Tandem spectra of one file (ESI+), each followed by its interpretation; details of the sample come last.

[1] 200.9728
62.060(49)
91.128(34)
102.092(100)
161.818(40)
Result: Reads as inorganic or metal-containing ion. This scan alone may not settle the call. Estimated probability 0.78. RT = 0.8 min CE 30.

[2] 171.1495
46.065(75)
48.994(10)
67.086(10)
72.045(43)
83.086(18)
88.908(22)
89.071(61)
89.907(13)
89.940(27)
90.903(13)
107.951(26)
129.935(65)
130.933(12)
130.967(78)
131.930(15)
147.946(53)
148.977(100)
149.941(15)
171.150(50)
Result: Composition C9H19N2O+; not identified further. This scan alone may not settle the call. Some main peaks are unassigned, so the spectrum may be mixed. RT = 0.8 min CE 30.

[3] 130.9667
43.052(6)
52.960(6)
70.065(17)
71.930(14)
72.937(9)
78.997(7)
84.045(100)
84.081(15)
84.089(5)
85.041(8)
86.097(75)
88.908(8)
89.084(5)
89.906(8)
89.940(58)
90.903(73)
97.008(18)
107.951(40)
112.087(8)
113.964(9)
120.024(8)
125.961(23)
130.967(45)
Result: Reads as iron adduct ion (FeC2H5NO2+). This scan alone may not settle the call. Estimated probability 0.95. RT = 0.9 min CE 30.

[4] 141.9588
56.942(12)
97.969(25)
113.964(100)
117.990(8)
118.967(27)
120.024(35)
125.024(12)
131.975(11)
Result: Reads as inorganic or metal-containing ion. Estimated probability 0.80. RT = 0.9 min CE 30.

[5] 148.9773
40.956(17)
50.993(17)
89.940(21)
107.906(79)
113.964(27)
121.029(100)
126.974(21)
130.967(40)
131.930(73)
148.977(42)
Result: Reads as inorganic or metal-containing ion. Estimated probability 0.80. The spectrum may be mixed. RT = 0.9 min CE 30.

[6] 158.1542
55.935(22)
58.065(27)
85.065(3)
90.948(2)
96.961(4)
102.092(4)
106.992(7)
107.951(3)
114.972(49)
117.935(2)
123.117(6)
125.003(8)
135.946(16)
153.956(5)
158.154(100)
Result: Ion C9H20NO+, likely [M+H]+ of C9H19NO; structure open. RT = 0.9 min CE 30.

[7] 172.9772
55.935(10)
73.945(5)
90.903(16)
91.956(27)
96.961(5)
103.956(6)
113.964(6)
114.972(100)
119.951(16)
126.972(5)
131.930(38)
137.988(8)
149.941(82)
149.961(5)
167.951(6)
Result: Reads as inorganic or metal-containing ion. Estimated probability 0.80. RT = 0.9 min CE 30.

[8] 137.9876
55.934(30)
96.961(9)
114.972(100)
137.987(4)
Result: Reads as inorganic or metal-containing ion. Estimated probability 0.80. RT = 0.9 min CE 30.

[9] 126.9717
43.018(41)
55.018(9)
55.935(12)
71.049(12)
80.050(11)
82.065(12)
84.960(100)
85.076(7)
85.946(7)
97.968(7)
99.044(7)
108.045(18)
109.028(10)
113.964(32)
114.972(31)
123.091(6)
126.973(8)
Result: Reads as inorganic or metal-containing ion. Estimated probability 0.80. RT = 0.9 min CE 30.

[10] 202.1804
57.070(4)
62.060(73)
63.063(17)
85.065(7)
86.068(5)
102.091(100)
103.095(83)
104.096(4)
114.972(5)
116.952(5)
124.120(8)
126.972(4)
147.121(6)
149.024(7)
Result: Tentatively 4-Hydroxy-1-(2-hydroxyethyl)-2,2,6,6-tetramethylpiperidine, CC1(C)CC(O)CC(C)(C)N1CCO (C11H23NO2, [M+H]+). Estimated probability 0.52. RT = 0.9 min CE 30.
Annotated peaks: 57.070 = C4H9+ (C7H15NO2 lost) | 62.060 = C2H8NO+ (C9H16O lost) | 85.065 = C5H9O+ (C6H15NO lost) | 102.091 = C5H12NO+ (C6H12O lost)
Chance of each structure for C11H23NO2 [M+H]+: 4-Hydroxy-1-(2-hydroxyethyl)-2,2,6,6-tetramethylpiperidine, CC1(C)CC(O)CC(C)(C)N1CCO 52% | 1-(1-hydroxyethyl)-2,2,6,6-tetramethylpiperidin-4-ol, CC(O)N1C(C)(C)CC(O)CC1(C)C 8% | 1-(methoxymethyl)-2,2,6,6-tetramethylpiperidin-4-ol, COCN1C(C)(C)CC(O)CC1(C)C 6% | 1-(2-hydroxyethyl)-2,2,5,6-tetramethylpiperidin-4-ol, CC1C(O)CC(C)(C)N(CCO)C1C 4% | 1-hydroxy-2,2,6-trimethyl-6-propylpiperidin-4-ol, CCCC1(C)CC(O)CC(C)(C)N1O 3% | other 27%

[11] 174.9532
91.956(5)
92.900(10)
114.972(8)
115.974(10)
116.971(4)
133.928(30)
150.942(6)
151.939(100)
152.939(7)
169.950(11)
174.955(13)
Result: Reads as inorganic or metal-containing ion. Estimated probability 0.80. RT = 0.9 min CE 30.

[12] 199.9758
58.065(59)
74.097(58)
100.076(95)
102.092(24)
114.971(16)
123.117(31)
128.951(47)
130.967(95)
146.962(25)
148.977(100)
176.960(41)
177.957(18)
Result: Reads as inorganic or metal-containing ion. Estimated probability 0.80. RT = 0.9 min CE 30.

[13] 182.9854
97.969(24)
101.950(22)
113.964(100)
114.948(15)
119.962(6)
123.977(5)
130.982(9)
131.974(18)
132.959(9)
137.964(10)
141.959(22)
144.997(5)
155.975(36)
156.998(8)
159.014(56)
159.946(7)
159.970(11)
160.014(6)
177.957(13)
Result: Reads as inorganic or metal-containing ion. Estimated probability 0.80. RT = 0.9 min CE 30.

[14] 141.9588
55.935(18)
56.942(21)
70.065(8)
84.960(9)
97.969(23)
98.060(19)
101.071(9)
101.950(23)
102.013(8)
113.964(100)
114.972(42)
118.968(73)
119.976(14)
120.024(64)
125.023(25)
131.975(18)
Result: Reads as inorganic or metal-containing ion. Estimated probability 0.80. RT = 0.9 min CE 30.

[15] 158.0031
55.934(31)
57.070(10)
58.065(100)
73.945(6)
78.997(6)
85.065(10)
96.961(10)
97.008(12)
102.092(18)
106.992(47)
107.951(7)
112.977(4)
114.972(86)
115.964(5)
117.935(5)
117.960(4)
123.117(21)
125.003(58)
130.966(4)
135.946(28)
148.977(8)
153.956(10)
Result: Reads as inorganic or metal-containing ion. This scan alone may not settle the call. Estimated probability 0.78. The spectrum may be mixed. RT = 0.9 min CE 30.

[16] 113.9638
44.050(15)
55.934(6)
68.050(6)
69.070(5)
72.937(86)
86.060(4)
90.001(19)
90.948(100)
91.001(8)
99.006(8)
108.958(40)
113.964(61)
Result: Reads as iron adduct ion (FeC2H4NO+). Estimated probability 0.97. RT = 0.9 min CE 30.

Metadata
Instrument: Thermo Orbitrap Exploris 120
Material: sterilized milk culture
Method: positive ion mode
Group: psychrophile
Strain: isolate D73
Treatment: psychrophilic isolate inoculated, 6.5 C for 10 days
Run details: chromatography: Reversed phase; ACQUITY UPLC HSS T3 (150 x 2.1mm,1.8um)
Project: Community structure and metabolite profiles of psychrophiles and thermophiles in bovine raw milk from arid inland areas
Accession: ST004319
